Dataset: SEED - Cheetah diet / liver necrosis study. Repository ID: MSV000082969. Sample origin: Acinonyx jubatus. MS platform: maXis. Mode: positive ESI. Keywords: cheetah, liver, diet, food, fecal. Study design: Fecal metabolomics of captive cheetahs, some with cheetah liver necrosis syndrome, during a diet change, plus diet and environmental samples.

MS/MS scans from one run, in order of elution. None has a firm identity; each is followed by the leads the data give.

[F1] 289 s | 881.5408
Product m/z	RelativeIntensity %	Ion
355.2621	100
373.2722	93
357.2781	31
374.2757	28
356.2668	17
493.1920	12
337.2532	10
529.2130	9
371.2553	7
358.2809	7
511.1976	7	C26H32NaO9+
375.2804	4
247.1702	4
243.2123	3
391.2841	3
259.1677	3
389.2715	3
319.2362	3
338.2575	3
175.1479	3
353.2439	3
369.2480	3
Ion formula probably C49H78NaO12+. This ion alone may not settle the call. Confidence 0.83.

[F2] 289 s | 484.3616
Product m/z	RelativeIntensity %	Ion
484.3619	100	C27H50NO6+ precursor
135.1156	24	C10H15+
123.1147	13	C9H15+
153.1236	12
144.1001	12	C7H14NO2+
85.0268	7	C4H5O2+
95.0843	6	C7H11+
145.1016	6	C11H13+
173.1369	6
107.0850	6	C8H11+
201.1656	5
177.1642	5	C13H21+
79.0551	5	C6H7+
147.1158	5	C11H15+
109.1004	4	C8H13+
137.1319	4	C10H17+
Ion formula probably C27H50NO6+. Confidence 0.71.

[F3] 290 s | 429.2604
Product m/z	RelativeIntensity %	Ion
429.2600	100	C24H38NaO5+ precursor
427.2143	38
353.2483	37	C24H33O2+ (H5NaO3 lost)
335.2354	21
409.2054	14
354.2494	13
371.2583	12
317.2271	7
336.2411	6
211.1466	6
410.2074	5
227.1418	4
372.2620	4
145.1013	4	C11H13+
337.2477	4
171.1169	4	C13H15+
355.2598	4	C22H36NaO2+ (C2H2O3 lost)
197.1337	3	C15H17+
147.1174	3	C11H15+
157.0987	3
271.1667	3
133.1025	3	C10H13+
Composition C24H38NaO5+; not identified further. Likely class: Steroids and steroid derivatives. Confidence 1.00.

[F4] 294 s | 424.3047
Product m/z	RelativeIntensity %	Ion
353.2467	100	C24H33O2+ (H9NO3 lost)
243.1385	42
307.2414	40	C23H31+
335.2364	28	C24H31O+ (H11NO4 lost)
371.2547	26	C24H35O3+ (2 H2O + NH3 lost)
354.2486	24
213.1617	18	C16H21+
271.1685	17
197.1324	17	C15H17+
227.1449	15	C16H19O+
285.1836	15
389.2715	15	C24H37O4+ (H2O + NH3 lost)
351.2334	13
145.0998	13	C11H13+
308.2431	13
245.1540	12
336.2414	12
369.2438	10
199.1503	9
163.1110	9	C11H15O+
191.1070	9	C12H15O2+
183.1160	9	C14H15+
[M+NH4]+ of C24H38O5, probably 3-alpha-7-beta-12-keto, CC(CCC(=O)O)C1CCC2C3C(O)CC4CC(O)CCC4(C)C3CC(=O)C12C. Likely class: Steroids and steroid derivatives. Confidence 0.73.
Structure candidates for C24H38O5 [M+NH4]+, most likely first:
  3-alpha-7-beta-12-keto, CC(CCC(=O)O)C1CCC2C3C(O)CC4CC(O)CCC4(C)C3CC(=O)C12C 73%
  CC(CCC(=O)O)C1CC(=O)C2C3CCC4CC(O)CCC4(C)C3CC(O)C12C 3%
  other 24%

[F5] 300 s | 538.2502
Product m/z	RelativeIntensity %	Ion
538.2496	100	C30H34F2N3O4+ precursor
520.2368	18	C30H32F2N3O3+ (H2O lost)
502.2314	10	C30H30F2N3O2+ (2 H2O lost)
503.2332	6	C30H32FN2O4+ (H2FN lost)
521.2413	5
301.0132	3
299.0223	3
522.2424	2
504.2248	2	C29H31FN3O4+ (CH3F lost)
251.0172	2
535.3564	2
148.0033	2
486.2679	2
399.3294	1
506.2260	1	C29H30F2N3O3+ (CH4O lost)
Ion formula probably C30H34F2N3O4+. This scan alone may not settle the call. Confidence 0.85.
Structure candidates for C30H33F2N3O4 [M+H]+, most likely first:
  CC(C)(O)c1ccc(CN2CCC(c3ccc4ncc(C5CCC(=O)NC5=O)cc4c3F)C(C)(O)C2)cc1F 26%
  Cc1cccc(C(F)F)c1Oc1ccc(C(C)(C)O)cc1-c1cn(C)c(=O)c2[nH]c(C(=O)NC(C)(C)C)cc12 6%
  Cc1cc(F)cc(C)c1Oc1ccc(C(C)(O)CF)cc1-c1cn(C)c(=O)c2[nH]c(C(=O)NC(C)(C)C)cc12 3%
  other 65%

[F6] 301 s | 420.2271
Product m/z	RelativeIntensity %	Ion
295.1437	100
166.0862	30	C9H12NO2+
296.1464	23
130.0641	13	C9H8N+
180.1017	10	C10H14NO2+
280.1202	3
167.0891	3
164.0718	2
235.1220	2
277.1343	2
Ion formula probably C25H30N3O3+. Confidence 0.61.

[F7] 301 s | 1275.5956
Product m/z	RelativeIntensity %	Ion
169.0495	100	C8H9O4+
331.1020	62	C14H19O9+
109.0276	35	C6H5O2+
439.3560	22	C30H47O2+
271.0817	19	C12H15O7+
421.3442	13	C30H45O+
457.3666	12	C30H49O3+
211.0595	10	C10H11O5+
332.1062	9
170.0524	9
127.0385	8	C6H7O3+
440.3618	7
458.3718	6
163.0598	6	C6H11O5+
141.0172	5	C6H5O4+
139.0394	4	C7H7O3+
110.0309	4
422.3470	3
615.3860	3
145.0495	3
215.1800	2
597.3792	2
Likely Soyasaponin Af, CC(=O)OCC1OC(OC2C(O)COC(OC3C(O)C(C)(C)CC4C5=CCC6C7(C)CCC(OC8OC(C(=O)O)C(O)C(O)C8OC8OC(CO)C(O)C(O)C8O)C(C)(CO)C7CCC6(C)C5(C)CCC43C)C2O)C(OC(C)=O)C(OC(C)=O)C1OC(C)=O or a close isomer (C61H94O28, [M+H]+). Likely class: Organooxygen compounds. Confidence 0.78.
Structure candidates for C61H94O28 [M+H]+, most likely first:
  Soyasaponin Af, CC(=O)OCC1OC(OC2C(O)COC(OC3C(O)C(C)(C)CC4C5=CCC6C7(C)CCC(OC8OC(C(=O)O)C(O)C(O)C8OC8OC(CO)C(O)C(O)C8O)C(C)(CO)C7CCC6(C)C5(C)CCC43C)C2O)C(OC(C)=O)C(OC(C)=O)C1OC(C)=O 78%
  other 22%

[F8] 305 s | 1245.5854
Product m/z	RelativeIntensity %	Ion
169.0490	100	C8H9O4+
331.1028	43	C14H19O9+
109.0266	34	C6H5O2+
271.0810	17	C12H15O7+
439.3557	13	C30H47O2+
457.3648	12	C30H49O3+
170.0539	9
440.3618	9
332.1027	8
421.3456	7	C30H45O+
127.0392	6	C6H7O3+
422.3519	4
615.3897	4
139.0373	4
141.0171	3
211.0597	3
97.0282	3
458.3698	3
110.0305	2
189.1633	2
272.0897	2
597.3768	2
Tentatively Soyasaponin Ah, CC(=O)OCC1OC(OC2C(O)COC(OC3C(O)C(C)(C)CC4C5=CCC6C7(C)CCC(OC8OC(C(=O)O)C(O)C(O)C8OC8OCC(O)C(O)C8O)C(C)(CO)C7CCC6(C)C5(C)CCC43C)C2O)C(OC(C)=O)C(OC(C)=O)C1OC(C)=O or a related isomer (C60H92O27, [M+H]+). Likely class: Prenol lipids. Confidence 0.69.
Structure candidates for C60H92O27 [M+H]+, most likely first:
  Soyasaponin Ah, CC(=O)OCC1OC(OC2C(O)COC(OC3C(O)C(C)(C)CC4C5=CCC6C7(C)CCC(OC8OC(C(=O)O)C(O)C(O)C8OC8OCC(O)C(O)C8O)C(C)(CO)C7CCC6(C)C5(C)CCC43C)C2O)C(OC(C)=O)C(OC(C)=O)C1OC(C)=O 69%
  other 31%

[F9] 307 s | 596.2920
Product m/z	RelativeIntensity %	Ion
596.2927	100	C26H46NO14+ precursor
594.2760	25
204.0844	11	C8H14NO5+
578.2783	10	C26H44NO13+ (H2O lost)
511.1934	9
529.2114	7
186.0763	7	C8H12NO4+
576.2637	6
563.2620	6
432.2639	5
445.2242	4
413.2306	4	C25H33O5+
126.0526	4	C6H8NO2+
463.2279	4	C25H35O8+
579.2822	4
Ion formula probably C26H46NO14+. This scan alone may not settle the call. Confidence 0.62.
Structure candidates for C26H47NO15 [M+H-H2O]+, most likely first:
  CCCCCCOC1OC(CO)C(O)C(OC2OC(CO)C(O)C(O)C2NC(C)=O)C1OC1OC(C)C(O)C(O)C1O 16%
  other 84%

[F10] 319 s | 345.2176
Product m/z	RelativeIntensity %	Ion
285.1973	100	C18H25N2O+ (C2H4O2 lost)
284.2009	49	C19H26NO+ (CH3NO2 lost)
146.0598	29	C9H8NO+
345.2194	26	C20H29N2O3+ precursor
184.0762	22	C12H10NO+
180.1021	21	C10H14NO2+
219.0784	19
286.2008	17
206.0672	14
147.0565	10	C8H7N2O+
216.0674	9
161.0709	9	C9H9N2O+
85.0293	7	C4H5O2+
123.0543	7	C6H7N2O+
207.0740	7	C10H11N2O3+
162.0529	7	C9H8NO2+
205.0602	6	C10H9N2O3+
185.0738	6
172.0765	6	C11H10NO+
187.0871	6	C11H11N2O+
170.0590	5	C11H8NO+
198.0916	5	C13H12NO+
Likely formula C20H28N2O3 ([M+H]+, ion C20H29N2O3+). Confidence 0.83.

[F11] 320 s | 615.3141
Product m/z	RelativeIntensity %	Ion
313.1521	100
202.0847	44
325.1530	44
615.3144	30	C33H44N4NaO6+ precursor
314.1548	17
326.1549	10
180.1024	10	C10H14NO2+
146.0574	7	C7H9NNaO+
490.2278	6
203.0868	5
303.1688	5
491.2339	4
367.1633	4
347.1279	3
315.1601	3
281.1644	3
593.3304	3
190.0828	2
109.0989	2
365.1370	2
140.0685	2
327.1584	2
Tentatively Urobilinogen, CCC1=C(C)C(Cc2[nH]c(Cc3[nH]c(CC4NC(=O)C(C)=C4CC)c(C)c3CCC(=O)O)c(CCC(=O)O)c2C)NC1=O (C33H44N4O6, [M+Na]+). Likely class: Tetrapyrroles and derivatives. Confidence 0.56.
Structure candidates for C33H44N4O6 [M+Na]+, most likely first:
  Urobilinogen, CCC1=C(C)C(Cc2[nH]c(Cc3[nH]c(CC4NC(=O)C(C)=C4CC)c(C)c3CCC(=O)O)c(CCC(=O)O)c2C)NC1=O 56%
  CCC1=C(C)C(Cc2[nH]c(Cc3[nH]c(CC4NC(=O)C(CC)=C4C)c(C)c3CCC(=O)O)c(CCC(=O)O)c2C)NC1=O 16%
  other 28%

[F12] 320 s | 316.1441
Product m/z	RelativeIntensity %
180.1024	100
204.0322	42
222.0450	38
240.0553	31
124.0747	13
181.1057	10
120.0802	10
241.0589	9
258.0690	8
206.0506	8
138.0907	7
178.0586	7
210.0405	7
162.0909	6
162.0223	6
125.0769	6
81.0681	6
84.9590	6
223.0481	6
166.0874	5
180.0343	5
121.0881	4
Reads as calcium adduct ion (CaC13H26NO5+). Confidence 0.51.

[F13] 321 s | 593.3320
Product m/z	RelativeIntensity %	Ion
180.1021	100	C10H14NO2+
303.1707	50
181.1056	12
343.1660	11
304.1742	10
344.1722	9	C22H22N3O+
468.2491	8
124.0752	7	C7H10NO+
469.2534	3
164.0710	2
345.1769	2
Tentatively Urobilinogen, CCC1=C(C)C(Cc2[nH]c(Cc3[nH]c(CC4NC(=O)C(C)=C4CC)c(C)c3CCC(=O)O)c(CCC(=O)O)c2C)NC1=O (C33H44N4O6, [M+H]+). Confidence 0.65.
Structure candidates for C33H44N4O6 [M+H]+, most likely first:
  Urobilinogen, CCC1=C(C)C(Cc2[nH]c(Cc3[nH]c(CC4NC(=O)C(C)=C4CC)c(C)c3CCC(=O)O)c(CCC(=O)O)c2C)NC1=O 65%
  CCC1=C(C)C(Cc2[nH]c(Cc3[nH]c(CC4NC(=O)C(CC)=C4C)c(C)c3CCC(=O)O)c(CCC(=O)O)c2C)NC1=O 6%
  other 29%

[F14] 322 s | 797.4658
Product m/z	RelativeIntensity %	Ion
423.3620	100	C30H47O+
441.3719	65	C30H49O2+
141.0180	36	C6H5O4+
424.3659	30
203.1800	23	C15H23+
163.0601	22	C6H11O5+
442.3770	21
405.3534	16
217.1946	15	C16H25+
159.0288	13	C6H7O5+
221.1901	13	C15H25O+
219.1736	12	C15H23O+
207.1744	11	C14H23O+
201.1653	10	C15H21+
177.1627	10	C13H21+
229.1955	10	C17H25+
247.2067	9	C17H27O+
109.1006	8	C8H13+
599.3915	8
189.1640	7	C14H21+
233.1910	7	C16H25O+
161.1317	7	C12H17+
Tentatively Soyasaponin III, CC1(C)CC(O)C2(C)CCC3(C)C(=CCC4C5(C)CCC(OC6OC(C(=O)O)C(O)C(O)C6OC6OC(CO)C(O)C(O)C6O)C(C)(CO)C5CCC43C)C2C1 or a related isomer (C42H68O14, [M+H]+). Likely class: Prenol lipids. Confidence 0.69.
Structure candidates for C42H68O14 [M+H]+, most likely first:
  Soyasaponin III, CC1(C)CC(O)C2(C)CCC3(C)C(=CCC4C5(C)CCC(OC6OC(C(=O)O)C(O)C(O)C6OC6OC(CO)C(O)C(O)C6O)C(C)(CO)C5CCC43C)C2C1 69%
  CC1(C)CC2C3=CCC4C5(C)CCC(OC6OC(C(=O)O)C(O)C(O)C6OC6OC(CO)C(O)C(O)C6O)C(C)(CO)C5CCC4(C)C3(C)CCC2(C)CC1O 7%
  other 24%

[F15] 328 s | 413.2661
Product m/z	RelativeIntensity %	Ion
413.2656	100	C24H38NaO4+ precursor
411.2529	6
357.2800	5
105.0689	4
145.1006	4	C11H13+
135.1174	3	C10H15+
215.1809	3	C16H23+
159.1203	3
358.2822	3
147.1192	3
121.1011	2	C9H13+
107.0865	2	C8H11+
175.1478	2	C13H19+
81.0693	2	C6H9+
235.1728	2
195.1373	2	C12H19O2+
229.1587	2	C16H21O+
163.1516	1
109.1004	1	C8H13+
189.1683	1
393.2579	1
Composition C24H38NaO4+; not identified further. Likely class: Steroids and steroid derivatives. Confidence 0.91.

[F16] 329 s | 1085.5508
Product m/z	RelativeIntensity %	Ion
423.3625	100	C30H47O+
145.0493	39	C6H9O4+
424.3661	30
405.3533	24
163.0599	16	C6H11O5+
567.4046	16
599.3928	12
127.0386	11	C6H7O3+
217.1957	8	C16H25+
141.0177	8	C6H5O4+
406.3562	8
425.3713	8
201.1642	7	C15H21+
203.1813	7
205.1596	6	C14H21O+
581.3801	5
177.1663	5
365.3247	5
441.3736	5	C30H49O2+
568.4059	4
159.0294	4	C6H7O5+
600.4011	4
Tentatively CC1=C(O)C(=O)CC(OC2CC(C)(C)CC3C4=CCC5C6(C)CCC(OC7OC(C(=O)O)C(O)C(O)C7OC7OC(CO)C(O)C(O)C7OC7OC(CO)C(O)C(O)C7O)C(C)(CO)C6CCC5(C)C4(C)CCC23C)O1 or a related isomer (C54H84O22, [M+H]+). Likely class: Prenol lipids. Confidence 0.70.
Structure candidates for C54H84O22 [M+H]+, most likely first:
  CC1=C(O)C(=O)CC(OC2CC(C)(C)CC3C4=CCC5C6(C)CCC(OC7OC(C(=O)O)C(O)C(O)C7OC7OC(CO)C(O)C(O)C7OC7OC(CO)C(O)C(O)C7O)C(C)(CO)C6CCC5(C)C4(C)CCC23C)O1 70%
  CC1=C(O)C(=O)CC(OC23CCC(C)(C)CC2C2=CCC4C5(C)CCC(OC6OC(C(=O)O)C(O)C(O)C6OC6OC(CO)C(O)C(O)C6OC6OC(CO)C(O)C(O)C6O)C(C)(CO)C5CCC4(C)C2(C)CC3C)O1 7%
  other 23%

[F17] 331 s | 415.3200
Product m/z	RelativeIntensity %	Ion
357.2784	100	C24H37O2+ (C3H6O lost)
135.1160	30	C10H15+
358.2829	25
149.1325	20	C11H17+
147.1163	20	C11H15+
261.1839	18	C17H25O2+
215.1792	18	C16H23+
243.2112	15	C18H27+
133.0996	15	C10H13+
201.1653	14	C15H21+
229.1964	12	C17H25+
161.1311	12	C12H17+
413.2378	11
121.0993	11	C9H13+
95.0851	11	C7H11+
159.1180	11	C12H15+
107.0827	11
397.2671	11
145.1003	10	C11H13+
175.1489	9	C13H19+
321.2580	9	C24H33+ (C3H10O3 lost)
397.3141	9
Tentatively CC(CCC(=O)OCCCO)C1CCC2C3CCC4CC(O)CCC4(C)C3CC(O)C12C or a related isomer (C27H46O5, [M+H-2H2O]+). Confidence 0.61.
Structure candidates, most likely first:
  CC(CCC(=O)OCCCO)C1CCC2C3CCC4CC(O)CCC4(C)C3CC(O)C12C as [M+H-2H2O]+ 31%
  CC(CCC(=O)OCCCO)C1CCC2C3C(O)CC4CC(O)CCC4(C)C3CCC12C as [M+H-2H2O]+ 14%
  C=CCOC(=O)CCC(C)C1CCC2C3CCC4CC(O)CCC4(C)C3CC(O)C12C as [M+H-H2O]+ 7%
  COCCOC(=O)CCC(C)C1CCC2C3CCC4CC(O)CCC4(C)C3CC(O)C12C as [M+H-2H2O]+ 3%
  other 45%

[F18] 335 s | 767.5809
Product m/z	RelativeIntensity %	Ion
357.2792	100	C24H37O2+
358.2825	26
339.2694	14	C24H35O+
375.2898	7	C24H39O3+
355.2630	5	C24H35O2+
135.1169	4	C10H15+
359.2866	4
373.2735	4
247.1698	4
340.2751	4
321.2582	3
147.1176	3
261.1863	3
195.1384	3
215.1805	3
161.1327	3
175.1493	2
Tentatively CC(CCC(=O)OC1CCC2(C)C(CCC3C2CC(O)C2(C)C(C(C)CCC(=O)O)CCC32)C1)C1CCC2C3CCC4CC(O)CCC4(C)C3CC(O)C12C or a related isomer (C48H78O7, [M+H]+). Likely class: Steroids and steroid derivatives. Confidence 0.52.
Structure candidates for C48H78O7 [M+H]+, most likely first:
  CC(CCC(=O)OC1CCC2(C)C(C1)CC(O)C1C2CCC2(C)C(C(C)CCC(=O)O)CCC12)C1CCC2C3C(O)CC4CC(O)CCC4(C)C3CCC12C 12%
  CC(CCC(=O)OC1CCC2(C)C(CCC3C2CC(O)C2(C)C(C(C)CCC(=O)O)CCC32)C1)C1CCC2C3CCC4CC(O)CCC4(C)C3CC(O)C12C 8%
  CC(CCC(=O)O)C1CCC2C3C(O)CC4CC(OC(=O)CCC(C)C5CCC6C7CCC8CC(O)CCC8(C)C7CC(O)C56C)CCC4(C)C3CCC12C 3%
  CC(CCC(=O)OC1CCC2(C)C(C1)CC(O)C1C2CCC2(C)C(C(C)CCC(=O)O)CCC12)C1CCC2C3CC(O)C4CC(O)CCC4(C)C3CCC12C 3%
  CC(CCC(=O)OC1CC2CC(O)CCC2(C)C2CCC3(C)C(C(C)CCC(=O)O)CCC3C12)C1CCC2C3C(O)CC4CC(O)CCC4(C)C3CCC12C 3%
  other 71%

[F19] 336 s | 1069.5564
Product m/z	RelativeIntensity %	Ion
423.3622	100	C30H47O+
424.3668	25
145.0492	24	C6H9O4+
405.3523	22
567.4036	14
177.1638	9	C13H21+
599.3970	8
217.1950	8	C16H25+
581.3802	8
203.1799	7	C15H23+
127.0384	7	C6H7O3+
147.0665	7	C6H11O4+
406.3568	7
141.0184	7	C6H5O4+
441.3721	6	C30H49O2+
129.0549	6	C6H9O3+
365.3191	6	C27H41+
425.3666	6
85.0280	5	C4H5O2+
568.4045	5
205.1605	5
189.1652	5	C14H21+
Likely Soyasaponin bg, CC1=C(O)C(=O)CC(OC2CC(C)(C)CC3C4=CCC5C6(C)CCC(OC7OC(C(=O)O)C(O)C(O)C7OC7OC(CO)C(O)C(O)C7OC7OC(C)C(O)C(O)C7O)C(C)(CO)C6CCC5(C)C4(C)CCC23C)O1 or a close isomer (C54H84O21, [M+H]+). Confidence 0.71.
Structure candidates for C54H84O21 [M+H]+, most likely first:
  Soyasaponin bg, CC1=C(O)C(=O)CC(OC2CC(C)(C)CC3C4=CCC5C6(C)CCC(OC7OC(C(=O)O)C(O)C(O)C7OC7OC(CO)C(O)C(O)C7OC7OC(C)C(O)C(O)C7O)C(C)(CO)C6CCC5(C)C4(C)CCC23C)O1 71%
  other 29%

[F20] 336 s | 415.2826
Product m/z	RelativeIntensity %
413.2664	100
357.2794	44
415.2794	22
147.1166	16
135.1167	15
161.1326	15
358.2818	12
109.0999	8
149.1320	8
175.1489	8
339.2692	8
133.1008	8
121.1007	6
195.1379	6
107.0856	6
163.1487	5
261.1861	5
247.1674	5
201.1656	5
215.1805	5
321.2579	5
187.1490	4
Composition C24H40NaO4+; not identified further.

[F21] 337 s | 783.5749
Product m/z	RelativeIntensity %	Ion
373.2741	100	C24H37O3+
355.2638	81	C24H35O2+
309.2585	52	C23H33+
391.2845	42	C24H39O4+
374.2778	28
356.2671	22
357.2782	20	C24H37O2+
337.2534	20
310.2621	12
392.2881	12
338.2570	6
375.2826	4
358.2830	4
339.2676	3
319.2423	3
245.1544	3
215.1804	3
327.2689	3
145.1022	3
Ion formula probably C48H79O8+. This scan alone may not settle the call. Confidence 0.67.
Structure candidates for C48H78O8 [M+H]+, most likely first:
  CC(CCC(=O)O)C1CCC2C3C(O)CC4CC(OC(=O)CCC(C)C5CCC6C7C(O)CC8CC(O)CCC8(C)C7CC(O)C56C)CCC4(C)C3CCC12C 24%
  CC(CCC(=O)OC1CCC2(C)C(C1)CC(O)C1C2CC(O)C2(C)C(C(C)CCC(=O)O)CCC12)C1CCC2C3CCC4CC(O)CCC4(C)C3CC(O)C12C 6%
  CC(CCC(=O)OC1CCC2(C)C(C1)CC(O)C1C2CC(O)C2(C)C(C(C)CCC(=O)O)CCC12)C1CCC2C3C(O)CC4CC(O)CCC4(C)C3CCC12C 5%
  other 65%

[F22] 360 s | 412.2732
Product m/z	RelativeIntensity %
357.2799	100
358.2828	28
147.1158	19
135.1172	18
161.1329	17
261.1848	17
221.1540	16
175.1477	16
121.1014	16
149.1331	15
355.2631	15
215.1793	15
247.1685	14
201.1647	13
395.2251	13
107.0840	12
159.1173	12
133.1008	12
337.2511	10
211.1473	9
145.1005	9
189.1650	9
Small ions: 149.1331 C11H17+, 135.1172 C10H15+, 121.1014 C9H13+. Formula: undetermined. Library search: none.
